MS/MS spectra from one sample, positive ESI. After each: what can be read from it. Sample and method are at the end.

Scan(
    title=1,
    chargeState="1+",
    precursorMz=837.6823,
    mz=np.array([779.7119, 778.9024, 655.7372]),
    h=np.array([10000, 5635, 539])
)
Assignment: Composition C47H95N2NaO6P+; not identified further. This scan alone may not settle the call. Some main peaks are unassigned, so the spectrum may be mixed. Eluted at 3839 s.

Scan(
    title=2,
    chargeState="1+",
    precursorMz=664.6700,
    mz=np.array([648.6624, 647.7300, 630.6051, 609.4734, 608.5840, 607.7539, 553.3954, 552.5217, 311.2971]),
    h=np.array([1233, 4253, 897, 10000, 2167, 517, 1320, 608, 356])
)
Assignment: Likely inorganic or metal-containing ion. This scan alone may not settle the call. Eluted at 3847 s.

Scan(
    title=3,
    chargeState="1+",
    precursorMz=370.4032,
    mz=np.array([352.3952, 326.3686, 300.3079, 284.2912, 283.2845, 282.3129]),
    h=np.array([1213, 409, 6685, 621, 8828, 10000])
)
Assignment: Composition C24H52NO+; not identified further. This scan alone may not settle the call. Eluted at 3831 s.

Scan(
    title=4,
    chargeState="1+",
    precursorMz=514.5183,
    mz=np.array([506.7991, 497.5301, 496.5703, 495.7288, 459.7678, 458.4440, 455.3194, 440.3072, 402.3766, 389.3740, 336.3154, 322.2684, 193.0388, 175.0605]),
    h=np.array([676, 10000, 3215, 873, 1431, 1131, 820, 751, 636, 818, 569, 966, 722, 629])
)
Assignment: Tentative composition C32H68NO3+. This scan alone may not settle the call. Some main peaks are unassigned, so the spectrum may be mixed. Eluted at 3828 s.

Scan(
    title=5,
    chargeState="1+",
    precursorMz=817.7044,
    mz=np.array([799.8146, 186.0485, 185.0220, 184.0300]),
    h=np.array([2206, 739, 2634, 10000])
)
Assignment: Tentatively the lipid SM 42:1;O2 (C47H96N2O6P, [M]+). The selected precursor is its M+2 isotope peak. Eluted at 3838 s.

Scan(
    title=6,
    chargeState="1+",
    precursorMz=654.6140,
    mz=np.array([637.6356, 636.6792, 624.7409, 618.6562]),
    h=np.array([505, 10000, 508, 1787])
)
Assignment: Likely inorganic or metal-containing ion. Eluted at 3852 s.

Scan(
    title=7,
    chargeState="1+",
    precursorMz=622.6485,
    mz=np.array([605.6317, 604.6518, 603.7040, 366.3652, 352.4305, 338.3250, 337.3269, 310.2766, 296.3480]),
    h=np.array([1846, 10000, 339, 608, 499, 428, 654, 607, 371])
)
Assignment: Composition C41H84NO2+; not identified further. This scan alone may not settle the call. Eluted at 3826 s.

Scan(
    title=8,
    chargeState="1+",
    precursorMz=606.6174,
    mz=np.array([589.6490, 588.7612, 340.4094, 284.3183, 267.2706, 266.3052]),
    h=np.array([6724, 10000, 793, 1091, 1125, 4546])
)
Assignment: Composition C40H80NO2+; not identified further. This scan alone may not settle the call. Some main peaks are unassigned, so the spectrum may be mixed. Eluted at 3844 s.

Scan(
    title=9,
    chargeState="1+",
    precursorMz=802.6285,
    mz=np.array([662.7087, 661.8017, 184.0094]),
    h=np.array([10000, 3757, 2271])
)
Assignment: Tentative composition C45H89NO8P+. This scan alone may not settle the call. Some main peaks are unassigned, so the spectrum may be mixed. Eluted at 3843 s.

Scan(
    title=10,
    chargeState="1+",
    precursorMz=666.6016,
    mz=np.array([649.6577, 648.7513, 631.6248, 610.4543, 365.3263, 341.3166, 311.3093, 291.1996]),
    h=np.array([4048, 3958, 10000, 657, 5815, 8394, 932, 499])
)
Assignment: Likely inorganic or metal-containing ion. Eluted at 3832 s.

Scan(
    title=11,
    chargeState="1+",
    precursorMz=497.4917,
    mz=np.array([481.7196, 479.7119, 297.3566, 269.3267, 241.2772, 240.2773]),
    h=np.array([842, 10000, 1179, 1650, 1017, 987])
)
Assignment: Tentative composition C32H65O3+. This scan alone may not settle the call. Eluted at 3829 s.

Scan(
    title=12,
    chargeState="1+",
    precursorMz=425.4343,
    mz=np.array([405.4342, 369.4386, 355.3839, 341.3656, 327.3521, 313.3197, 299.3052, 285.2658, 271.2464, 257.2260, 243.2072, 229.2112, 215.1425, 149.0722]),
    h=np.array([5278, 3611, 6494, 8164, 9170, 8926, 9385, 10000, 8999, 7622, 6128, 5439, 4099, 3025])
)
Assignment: Tentative composition C28H57O2+. Some main peaks are unassigned, so the spectrum may be mixed. Eluted at 3828 s.

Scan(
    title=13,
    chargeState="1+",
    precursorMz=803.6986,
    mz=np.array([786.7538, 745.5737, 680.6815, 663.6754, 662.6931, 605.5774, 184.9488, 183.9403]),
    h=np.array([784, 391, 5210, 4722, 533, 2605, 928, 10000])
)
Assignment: Tentative composition C46H96N2O6P+. This scan alone may not settle the call. Eluted at 3825 s.

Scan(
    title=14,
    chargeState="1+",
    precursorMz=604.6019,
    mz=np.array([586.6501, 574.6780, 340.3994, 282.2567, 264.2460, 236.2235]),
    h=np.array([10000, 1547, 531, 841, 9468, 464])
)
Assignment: Composition C40H78NO2+; not identified further. This scan alone may not settle the call. Eluted at 3834 s.

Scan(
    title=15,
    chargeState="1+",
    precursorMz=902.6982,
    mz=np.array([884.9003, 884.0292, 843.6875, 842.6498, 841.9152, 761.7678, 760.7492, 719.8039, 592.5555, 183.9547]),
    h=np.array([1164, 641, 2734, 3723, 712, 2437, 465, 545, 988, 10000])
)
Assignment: Tentative composition C52H98NNaO7P+. This ion alone may not settle the call. Eluted at 3846 s.
Annotated peaks: 842.6498 C50H92NaO6P+•; 843.6875 C52H94NO5P+•

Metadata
Source: Homo sapiens
Instrument: LTQ Orbitrap Velos
Run details: treatment: MERS-CoV expressing RFP infection; material: Calu-3 2B4 cells; method: lipidomics, positive mode; time: 12 hours
Dataset: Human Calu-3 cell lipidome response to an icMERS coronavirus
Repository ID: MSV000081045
